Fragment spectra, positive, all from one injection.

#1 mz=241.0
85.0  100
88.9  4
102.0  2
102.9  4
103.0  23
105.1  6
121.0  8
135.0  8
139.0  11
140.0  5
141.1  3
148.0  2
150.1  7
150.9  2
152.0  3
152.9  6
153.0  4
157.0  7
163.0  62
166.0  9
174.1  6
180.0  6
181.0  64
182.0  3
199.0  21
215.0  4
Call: Likely inorganic or metal-containing ion. Confidence 0.80. Observed at 2.5 min.

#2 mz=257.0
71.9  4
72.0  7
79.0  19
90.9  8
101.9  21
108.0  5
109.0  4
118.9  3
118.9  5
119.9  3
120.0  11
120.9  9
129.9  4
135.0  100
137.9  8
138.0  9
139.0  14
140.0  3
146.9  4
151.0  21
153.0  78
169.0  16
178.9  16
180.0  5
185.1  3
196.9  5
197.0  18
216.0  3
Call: Likely inorganic or metal-containing ion. Confidence 0.80. Observed at 2.5 min.

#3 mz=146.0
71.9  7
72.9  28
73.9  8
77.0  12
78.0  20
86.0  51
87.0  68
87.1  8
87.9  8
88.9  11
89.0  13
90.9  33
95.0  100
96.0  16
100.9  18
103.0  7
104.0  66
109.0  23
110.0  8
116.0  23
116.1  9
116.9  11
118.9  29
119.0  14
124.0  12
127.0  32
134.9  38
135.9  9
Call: Likely inorganic or metal-containing ion. A better scan would help confirm this. Confidence 0.78. Observed at 2.5 min.

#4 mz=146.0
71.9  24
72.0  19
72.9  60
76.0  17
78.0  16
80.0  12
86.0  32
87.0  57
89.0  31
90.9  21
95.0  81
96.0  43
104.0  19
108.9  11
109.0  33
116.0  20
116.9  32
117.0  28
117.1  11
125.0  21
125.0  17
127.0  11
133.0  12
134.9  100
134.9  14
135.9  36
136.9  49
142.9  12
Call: Likely inorganic or metal-containing ion. A better scan would help confirm this. Confidence 0.76. Observed at 2.6 min.

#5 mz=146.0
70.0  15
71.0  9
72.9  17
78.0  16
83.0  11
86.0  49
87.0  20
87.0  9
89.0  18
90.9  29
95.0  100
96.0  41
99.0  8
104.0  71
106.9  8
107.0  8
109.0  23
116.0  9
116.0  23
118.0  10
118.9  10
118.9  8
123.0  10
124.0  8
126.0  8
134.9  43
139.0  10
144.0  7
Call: Likely inorganic or metal-containing ion. A better scan would help confirm this. Confidence 0.75. Observed at 2.8 min.

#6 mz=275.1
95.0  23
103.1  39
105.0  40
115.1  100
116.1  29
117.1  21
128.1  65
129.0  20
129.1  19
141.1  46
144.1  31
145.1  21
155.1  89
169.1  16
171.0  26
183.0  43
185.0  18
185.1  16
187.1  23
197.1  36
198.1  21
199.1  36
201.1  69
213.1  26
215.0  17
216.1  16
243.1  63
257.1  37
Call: Likely COC1=CC(=O)OC1=C(OC)C1OC1c1ccccc1 (C15H14O5, [M+H]+). Observed at 2.9 min.

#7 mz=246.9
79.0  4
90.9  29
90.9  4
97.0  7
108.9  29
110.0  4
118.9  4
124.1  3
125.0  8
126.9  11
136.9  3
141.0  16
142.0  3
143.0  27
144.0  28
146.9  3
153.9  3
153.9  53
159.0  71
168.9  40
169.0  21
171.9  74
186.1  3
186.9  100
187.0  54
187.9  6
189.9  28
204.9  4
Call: Likely inorganic or metal-containing ion. A better scan would help confirm this. Confidence 0.64. Observed at 2.9 min.

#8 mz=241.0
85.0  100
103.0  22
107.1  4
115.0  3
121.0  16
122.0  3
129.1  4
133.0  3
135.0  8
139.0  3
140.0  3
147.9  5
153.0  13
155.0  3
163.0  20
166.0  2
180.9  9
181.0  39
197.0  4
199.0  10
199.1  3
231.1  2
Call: Likely inorganic or metal-containing ion. Confidence 0.80. Observed at 3.0 min.

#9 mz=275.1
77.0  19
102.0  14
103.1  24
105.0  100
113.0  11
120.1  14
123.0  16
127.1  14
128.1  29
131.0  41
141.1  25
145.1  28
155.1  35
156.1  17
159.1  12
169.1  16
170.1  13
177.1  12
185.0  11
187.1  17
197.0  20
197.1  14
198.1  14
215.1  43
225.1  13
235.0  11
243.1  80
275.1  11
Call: The ion is C15H15O5+. Observed at 3.0 min.

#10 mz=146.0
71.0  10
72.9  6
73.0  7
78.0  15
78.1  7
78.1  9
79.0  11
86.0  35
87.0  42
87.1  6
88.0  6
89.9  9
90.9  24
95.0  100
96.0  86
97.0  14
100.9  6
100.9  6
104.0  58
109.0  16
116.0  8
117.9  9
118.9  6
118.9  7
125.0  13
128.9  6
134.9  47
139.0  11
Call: Likely inorganic or metal-containing ion. A better scan would help confirm this. Confidence 0.68. Observed at 3.0 min.

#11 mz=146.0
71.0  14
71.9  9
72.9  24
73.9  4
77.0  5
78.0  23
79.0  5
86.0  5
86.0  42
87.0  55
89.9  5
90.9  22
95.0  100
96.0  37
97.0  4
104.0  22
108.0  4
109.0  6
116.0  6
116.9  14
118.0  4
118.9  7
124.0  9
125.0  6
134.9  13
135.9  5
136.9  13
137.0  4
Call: Likely inorganic or metal-containing ion. A better scan would help confirm this. Confidence 0.68. Observed at 3.1 min.

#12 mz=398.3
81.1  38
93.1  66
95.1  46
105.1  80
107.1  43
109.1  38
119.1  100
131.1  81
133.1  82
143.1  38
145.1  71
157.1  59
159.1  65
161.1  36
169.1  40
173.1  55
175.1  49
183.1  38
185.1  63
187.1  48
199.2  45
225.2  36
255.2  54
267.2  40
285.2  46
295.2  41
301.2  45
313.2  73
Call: Best ion formula, uncertain: C21H36NO6+. Confidence 0.85. Observed at 3.1 min.

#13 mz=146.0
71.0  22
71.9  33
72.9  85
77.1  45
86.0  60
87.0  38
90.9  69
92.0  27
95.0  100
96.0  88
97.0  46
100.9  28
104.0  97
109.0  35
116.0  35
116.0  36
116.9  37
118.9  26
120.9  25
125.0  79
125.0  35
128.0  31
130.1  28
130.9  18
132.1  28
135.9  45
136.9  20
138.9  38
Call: Likely inorganic or metal-containing ion. A better scan would help confirm this. Confidence 0.76. Observed at 3.1 min.

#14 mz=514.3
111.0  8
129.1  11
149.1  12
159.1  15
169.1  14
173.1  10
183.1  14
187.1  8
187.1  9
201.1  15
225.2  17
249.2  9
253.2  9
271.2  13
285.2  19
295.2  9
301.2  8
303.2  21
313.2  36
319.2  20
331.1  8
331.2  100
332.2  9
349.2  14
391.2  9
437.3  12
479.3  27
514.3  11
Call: The ion is C26H44NO9+. Observed at 3.2 min.

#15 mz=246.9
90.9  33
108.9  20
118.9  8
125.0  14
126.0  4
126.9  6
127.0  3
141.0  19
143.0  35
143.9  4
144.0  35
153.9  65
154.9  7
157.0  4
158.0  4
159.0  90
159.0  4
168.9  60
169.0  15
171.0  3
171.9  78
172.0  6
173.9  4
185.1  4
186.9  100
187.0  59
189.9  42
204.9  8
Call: Likely inorganic or metal-containing ion. A better scan would help confirm this. Confidence 0.68. Observed at 3.2 min.

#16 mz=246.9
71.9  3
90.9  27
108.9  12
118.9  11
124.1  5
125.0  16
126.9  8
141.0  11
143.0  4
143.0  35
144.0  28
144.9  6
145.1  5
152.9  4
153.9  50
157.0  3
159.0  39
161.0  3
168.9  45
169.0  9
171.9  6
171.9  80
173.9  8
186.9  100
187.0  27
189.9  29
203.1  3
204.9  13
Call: Likely inorganic or metal-containing ion. A better scan would help confirm this. Confidence 0.61. Observed at 3.2 min.

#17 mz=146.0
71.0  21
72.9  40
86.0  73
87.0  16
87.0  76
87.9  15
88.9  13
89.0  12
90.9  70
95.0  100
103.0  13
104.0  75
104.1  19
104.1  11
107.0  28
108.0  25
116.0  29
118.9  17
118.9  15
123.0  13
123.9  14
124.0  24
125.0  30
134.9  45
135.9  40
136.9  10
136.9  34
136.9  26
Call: Likely inorganic or metal-containing ion. A better scan would help confirm this. Confidence 0.72. Observed at 3.3 min.

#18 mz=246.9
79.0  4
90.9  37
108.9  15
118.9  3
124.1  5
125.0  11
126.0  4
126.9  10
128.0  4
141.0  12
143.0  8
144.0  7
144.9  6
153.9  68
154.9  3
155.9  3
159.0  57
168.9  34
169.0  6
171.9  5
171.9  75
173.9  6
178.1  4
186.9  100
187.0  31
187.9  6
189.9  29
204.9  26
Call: Likely inorganic or metal-containing ion. A better scan would help confirm this. Confidence 0.69. Observed at 3.5 min.

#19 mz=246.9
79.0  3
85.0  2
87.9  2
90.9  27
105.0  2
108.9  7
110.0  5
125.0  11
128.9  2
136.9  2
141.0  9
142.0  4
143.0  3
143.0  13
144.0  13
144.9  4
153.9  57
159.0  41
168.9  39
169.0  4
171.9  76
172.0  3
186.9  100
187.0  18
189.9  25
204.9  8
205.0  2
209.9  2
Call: Likely inorganic or metal-containing ion. A better scan would help confirm this. Confidence 0.73. Observed at 3.5 min.

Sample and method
Mass spectrometer: Maxis II HD Bruker q-TOF
Study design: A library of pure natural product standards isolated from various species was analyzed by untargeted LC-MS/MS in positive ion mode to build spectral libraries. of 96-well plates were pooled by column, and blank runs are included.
Sample: run type: standard
Project: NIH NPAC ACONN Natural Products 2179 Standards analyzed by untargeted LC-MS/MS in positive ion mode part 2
